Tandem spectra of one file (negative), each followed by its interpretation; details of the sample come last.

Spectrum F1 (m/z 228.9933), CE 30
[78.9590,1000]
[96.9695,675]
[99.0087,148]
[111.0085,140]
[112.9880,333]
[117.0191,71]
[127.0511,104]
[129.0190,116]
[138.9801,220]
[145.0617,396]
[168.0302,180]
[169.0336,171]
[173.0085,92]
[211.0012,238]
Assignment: Best ion formula, uncertain: C6H8ClO7-. What was isolated is the M+2 isotope of that ion. The spectrum may be mixed. Elutes at 127 s.

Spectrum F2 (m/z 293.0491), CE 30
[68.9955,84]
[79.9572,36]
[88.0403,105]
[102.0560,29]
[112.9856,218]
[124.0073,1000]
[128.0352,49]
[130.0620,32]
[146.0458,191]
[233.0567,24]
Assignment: Formula: undetermined. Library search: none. The spectrum may be mixed. Elutes at 122 s.

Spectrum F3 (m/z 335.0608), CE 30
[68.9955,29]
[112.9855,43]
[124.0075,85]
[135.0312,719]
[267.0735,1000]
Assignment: Likely formula C10H12N4O5 ([M-H+HCOONa]-, ion C11H12N4NaO7-). This ion alone may not settle the call. Elutes at 123 s.

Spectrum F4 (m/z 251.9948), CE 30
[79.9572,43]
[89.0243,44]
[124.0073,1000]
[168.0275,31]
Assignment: Formula candidates: C5H8N3O5P2- 0.10. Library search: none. Elutes at 125 s.

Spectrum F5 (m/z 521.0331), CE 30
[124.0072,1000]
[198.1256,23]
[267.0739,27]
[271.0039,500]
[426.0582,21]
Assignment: Formula candidates: C21H17N2O10S2- 0.19. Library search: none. Elutes at 123 s.

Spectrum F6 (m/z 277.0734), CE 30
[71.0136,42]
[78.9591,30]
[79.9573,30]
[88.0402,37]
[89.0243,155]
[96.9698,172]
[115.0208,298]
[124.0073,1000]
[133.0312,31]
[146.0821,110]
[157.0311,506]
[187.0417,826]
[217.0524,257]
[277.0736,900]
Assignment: Losses from the precursor: C2H4O2 to 217.0524, C6H10O5 to 115.0208. Formula: undetermined. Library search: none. Elutes at 126 s.

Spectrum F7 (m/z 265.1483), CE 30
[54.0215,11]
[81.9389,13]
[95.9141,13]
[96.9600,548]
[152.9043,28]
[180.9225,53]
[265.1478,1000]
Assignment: Best ion formula, uncertain: C12H25O4S-. Elutes at 232 s.
Possible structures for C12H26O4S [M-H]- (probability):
  0.30 Dodecyl sulfate, CCCCCCCCCCCCOS(=O)(=O)O
  0.70 not listed

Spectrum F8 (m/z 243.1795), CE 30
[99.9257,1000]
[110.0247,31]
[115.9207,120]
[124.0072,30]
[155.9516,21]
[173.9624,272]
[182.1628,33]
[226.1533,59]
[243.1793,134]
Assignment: The ion is C13H24NO3-. What was isolated is the M+1 isotope of that ion. Elutes at 156 s.

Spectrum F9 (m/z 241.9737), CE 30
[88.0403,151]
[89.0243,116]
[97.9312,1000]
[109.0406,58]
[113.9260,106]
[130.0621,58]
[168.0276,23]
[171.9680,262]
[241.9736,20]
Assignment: Reads as inorganic or metal-containing ion. Elutes at 127 s.

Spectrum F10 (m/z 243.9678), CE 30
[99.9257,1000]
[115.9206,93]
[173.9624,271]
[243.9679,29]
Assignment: Reads as inorganic or metal-containing ion. Elutes at 135 s.

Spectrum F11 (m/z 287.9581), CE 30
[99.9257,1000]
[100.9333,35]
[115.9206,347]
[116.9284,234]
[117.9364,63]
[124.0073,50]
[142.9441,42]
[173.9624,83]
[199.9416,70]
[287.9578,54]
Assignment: Reads as inorganic or metal-containing ion. Elutes at 154 s.

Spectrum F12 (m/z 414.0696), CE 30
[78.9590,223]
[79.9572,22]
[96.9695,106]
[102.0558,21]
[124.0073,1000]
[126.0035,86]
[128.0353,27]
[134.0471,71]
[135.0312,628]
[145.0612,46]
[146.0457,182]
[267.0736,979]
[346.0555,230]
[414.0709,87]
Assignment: Formula: undetermined. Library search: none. Elutes at 121 s.

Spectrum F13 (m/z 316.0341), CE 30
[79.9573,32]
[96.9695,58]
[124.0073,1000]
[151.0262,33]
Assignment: Formula candidates: C10H11N3O7P- 0.36; C8H14NO10S- 0.21. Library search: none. Elutes at 125 s.

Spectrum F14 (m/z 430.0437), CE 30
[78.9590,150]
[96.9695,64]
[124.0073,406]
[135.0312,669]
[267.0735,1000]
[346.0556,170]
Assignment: Formula: undetermined. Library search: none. Elutes at 121 s.

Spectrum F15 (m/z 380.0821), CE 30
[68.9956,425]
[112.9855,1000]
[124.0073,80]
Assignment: The ion is C12H15N5NaO8-. This ion alone may not settle the call. Elutes at 119 s.

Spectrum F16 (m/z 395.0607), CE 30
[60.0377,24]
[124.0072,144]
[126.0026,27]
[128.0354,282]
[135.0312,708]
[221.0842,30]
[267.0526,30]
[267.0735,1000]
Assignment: Formula: undetermined. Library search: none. Elutes at 128 s.

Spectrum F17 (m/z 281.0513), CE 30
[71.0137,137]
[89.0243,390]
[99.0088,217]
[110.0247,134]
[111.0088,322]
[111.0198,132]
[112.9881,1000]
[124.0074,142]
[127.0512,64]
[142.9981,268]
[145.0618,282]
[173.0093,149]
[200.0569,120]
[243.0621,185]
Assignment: Assigned ions: 173.0093 C6H5O6-, 142.9981 C5H3O5-, 112.9881 C4HO4-, 111.0088 C5H3O3-, 99.0088 C4H3O3-, 89.0243 C3H5O3-. Best ion formula, uncertain: C9H13O10-. Elutes at 129 s.
Possible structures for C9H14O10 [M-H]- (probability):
  0.06 2,3,5-trihydroxy-4-(2-hydroxypropanoyloxy)hexanedioic acid, CC(O)C(=O)OC(C(O)C(=O)O)C(O)C(O)C(=O)O
  0.04 O=C(O)CC(O)(CC(=O)OC(O)C(O)CO)C(=O)O
  0.03 O=C(O)C(C(=O)O)C1(O)OC(CO)C(O)C(O)C1O (in silico)
  0.87 not listed

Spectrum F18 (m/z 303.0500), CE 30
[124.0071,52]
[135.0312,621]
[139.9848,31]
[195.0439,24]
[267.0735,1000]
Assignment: Losses from the precursor: HCl to 267.0735. Main product ions: 267.0735 C10H11N4O5-, 135.0312 C5H3N4O-. Likely Inosine, O=c1nc[nH]c2c1ncn2C1OC(CO)C(O)C1O (C10H12N4O5, [M+Cl]-). Class: Purine nucleosides. Elutes at 121 s.
Possible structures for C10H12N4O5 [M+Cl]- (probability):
  0.73 Inosine, O=c1nc[nH]c2c1ncn2C1OC(CO)C(O)C1O
  0.12 Allopurinol riboside, OCC1OC(n2ncc3c(O)ncnc32)C(O)C1O
  0.15 not listed

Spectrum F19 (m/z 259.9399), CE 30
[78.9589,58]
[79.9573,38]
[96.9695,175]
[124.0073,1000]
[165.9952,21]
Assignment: Formula candidates: C4H5Cl2N3O4P- 0.14. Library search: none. Elutes at 124 s.

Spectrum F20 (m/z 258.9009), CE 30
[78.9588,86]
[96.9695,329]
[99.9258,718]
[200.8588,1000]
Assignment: Reads as inorganic or metal-containing ion. Elutes at 177 s.

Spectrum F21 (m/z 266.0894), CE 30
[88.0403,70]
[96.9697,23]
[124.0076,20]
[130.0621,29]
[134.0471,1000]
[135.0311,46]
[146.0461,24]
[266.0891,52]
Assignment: Losses from the precursor: C5H8O4 to 134.0471. Fragment formulas: 135.0311 C5H3N4O-, 134.0471 C5H4N5-, 88.0403 C3H6NO2-. Tentatively Adenosine, Nc1ncnc2c1ncn2C1OC(CO)C(O)C1O or a related isomer (C10H13N5O4, [M-H]-). Elutes at 122 s.
Possible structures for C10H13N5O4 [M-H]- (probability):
  0.23 Adenosine, Nc1ncnc2c1ncn2C1OC(CO)C(O)C1O
  0.06 4-(6-aminopurin-9-yl)-2-(hydroxymethyl)oxolane-3,4-diol, Nc1ncnc2c1ncn2C1(O)COC(CO)C1O
  0.03 2-(6-aminopurin-9-yl)-5-(hydroxymethyl)oxolane-2,4-diol, Nc1ncnc2c1ncn2C1(O)CC(O)C(CO)O1
  0.68 not listed

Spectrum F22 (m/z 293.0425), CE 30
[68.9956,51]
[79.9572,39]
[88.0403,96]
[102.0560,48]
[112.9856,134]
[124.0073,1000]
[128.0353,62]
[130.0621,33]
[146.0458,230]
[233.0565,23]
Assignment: Formula: undetermined. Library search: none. The spectrum may be mixed. Elutes at 119 s.

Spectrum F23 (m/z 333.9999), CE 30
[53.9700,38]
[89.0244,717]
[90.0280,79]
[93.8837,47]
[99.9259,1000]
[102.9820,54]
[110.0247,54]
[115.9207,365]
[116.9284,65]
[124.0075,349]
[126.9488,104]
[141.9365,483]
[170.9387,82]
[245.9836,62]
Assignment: Reads as inorganic or metal-containing ion. Elutes at 142 s.

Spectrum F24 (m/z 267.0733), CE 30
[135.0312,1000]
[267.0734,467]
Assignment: Losses from the precursor: C5H8O4 to 135.0312. Likely formula C10H12N4O5 ([M-H]-, ion C10H11N4O5-). This scan alone may not settle the call. Elutes at 128 s.
Possible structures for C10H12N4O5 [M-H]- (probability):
  0.10 Inosine, O=c1nc[nH]c2c1ncn2C1OC(CO)C(O)C1O
  0.04 Allopurinol riboside, OCC1OC(n2ncc3c(O)ncnc32)C(O)C1O
  0.86 not listed

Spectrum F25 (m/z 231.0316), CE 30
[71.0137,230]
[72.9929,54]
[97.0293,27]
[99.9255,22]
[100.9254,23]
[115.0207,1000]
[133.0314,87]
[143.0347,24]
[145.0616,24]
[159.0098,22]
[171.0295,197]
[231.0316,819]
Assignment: Formula: undetermined. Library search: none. Elutes at 127 s.

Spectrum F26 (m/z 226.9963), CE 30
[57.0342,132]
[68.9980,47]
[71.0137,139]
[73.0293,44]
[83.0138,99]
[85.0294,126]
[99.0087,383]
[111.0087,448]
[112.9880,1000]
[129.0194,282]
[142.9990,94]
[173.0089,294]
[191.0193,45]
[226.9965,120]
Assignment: Assigned ions: 173.0089 C6H5O6-, 129.0194 C5H5O4-, 112.9880 C4HO4-, 111.0087 C5H3O3-, 99.0087 C4H3O3-, 71.0137 C3H3O2-. Likely formula C6H9ClO7 ([M-H]-, ion C6H8ClO7-). Elutes at 123 s.
Possible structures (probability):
  0.08 O=C1OC(C(O)CO)C2(O)OC12O as [M+Cl]-
  0.07 5-[(1S)-1,2-dihydroxyethyl]-4-hydroperoxyoxolane-2,3-dione, O=C1OC(C(O)CO)C(OO)C1=O as [M+Cl]-
  0.06 5-[(1S)-1,2-dihydroxyethyl]-3,3-dihydroxyoxolane-2,4-dione, O=C1OC(C(O)CO)C(=O)C1(O)O as [M+Cl]-
  0.04 O=C(O)C(O)C(O)C(Cl)C(O)C(=O)O as [M-H]- (in silico)
  0.75 not listed

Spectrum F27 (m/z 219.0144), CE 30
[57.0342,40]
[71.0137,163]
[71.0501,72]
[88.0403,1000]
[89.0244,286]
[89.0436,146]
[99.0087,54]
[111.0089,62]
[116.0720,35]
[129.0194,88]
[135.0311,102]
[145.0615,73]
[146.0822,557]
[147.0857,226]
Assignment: The ion is C7H7O8-. This scan alone may not settle the call. Much of the strong signal is not assigned to this ion. Elutes at 126 s.

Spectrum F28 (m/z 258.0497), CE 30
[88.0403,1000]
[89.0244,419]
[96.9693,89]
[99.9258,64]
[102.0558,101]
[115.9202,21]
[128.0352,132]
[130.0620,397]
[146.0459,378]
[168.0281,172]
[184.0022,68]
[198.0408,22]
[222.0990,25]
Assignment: Formula: undetermined. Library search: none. Elutes at 127 s.

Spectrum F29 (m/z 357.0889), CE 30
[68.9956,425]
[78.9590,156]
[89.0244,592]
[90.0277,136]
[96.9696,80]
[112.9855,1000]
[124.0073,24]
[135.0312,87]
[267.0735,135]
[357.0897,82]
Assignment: The ion is C11H22N2O7PS-. This scan alone may not settle the call. Much of the strong signal is not assigned to this ion. The spectrum may be mixed. Elutes at 126 s.

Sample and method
MS platform: Thermo Q Exactive Orbitrap
Run type: pooled QC
Method: negative mode
Sample: material: Heart; chromatography: Reversed phase; Imtakt Cadenza CD-C18 (150 x 2.1mm, 3um); treatment: Control Diet; sample source: Heart
Data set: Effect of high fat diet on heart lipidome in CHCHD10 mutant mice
